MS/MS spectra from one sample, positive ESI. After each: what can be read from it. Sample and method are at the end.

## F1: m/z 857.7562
67.0548 (43) (C5H7+)
69.0704 (38) (C5H9+)
71.0861 (53) (C5H11+)
81.0703 (75) (C6H9+)
83.0860 (55) (C6H11+)
85.1015 (40) (C6H13+)
95.0858 (100) (C7H11+)
97.1014 (38) (C7H13+)
109.1013 (63) (C8H13+)
111.1170 (19) (C8H15+)
121.1013 (29) (C9H13+)
123.1168 (34) (C9H15+)
135.1166 (28) (C10H15+)
313.2726 (27)
Annotation: Likely formula C55H100O6 ([M+H]+, ion C55H101O6+). The spectrum may be mixed. Elutes at 20.3 min. Collision energy 30.

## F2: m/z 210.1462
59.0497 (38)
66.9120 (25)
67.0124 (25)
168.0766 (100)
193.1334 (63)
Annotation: Low-mass fragments fit 59.0497 C3H7O+. Formula: undetermined. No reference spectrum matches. The spectrum may be mixed. Elutes at 20.4 min. Collision energy 30.

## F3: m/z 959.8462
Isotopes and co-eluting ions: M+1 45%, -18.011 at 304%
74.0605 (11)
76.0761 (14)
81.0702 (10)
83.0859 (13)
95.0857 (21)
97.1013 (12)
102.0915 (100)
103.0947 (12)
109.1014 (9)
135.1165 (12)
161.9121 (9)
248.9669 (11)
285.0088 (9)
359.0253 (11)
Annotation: Low-mass fragments fit 135.1165 C10H15+, 109.1014 C8H13+, 102.0915 C5H12NO+, 97.1013 C7H13+, 95.0857 C7H11+, 83.0859 C6H11+, 81.0702 C6H9+, 76.0761 C3H10NO+, 74.0605 C3H8NO+. Formula: undetermined. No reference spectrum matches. Elutes at 20.4 min. Collision energy 30.

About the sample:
Mass spectrometer: Thermo Q Exactive HF-X Orbitrap
Study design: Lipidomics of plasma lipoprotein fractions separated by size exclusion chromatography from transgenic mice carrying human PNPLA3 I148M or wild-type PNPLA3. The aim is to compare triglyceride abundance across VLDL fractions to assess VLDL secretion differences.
Run details: method: reversed phase C30, polarity switching; run type: pooled QC; sec fraction: QC Pool; sample source: Plasma VLDL Fraction; chromatography: Reversed phase; Thermo Accucore C30 (150 x 2.1 mm, 2.6 µm)
Study: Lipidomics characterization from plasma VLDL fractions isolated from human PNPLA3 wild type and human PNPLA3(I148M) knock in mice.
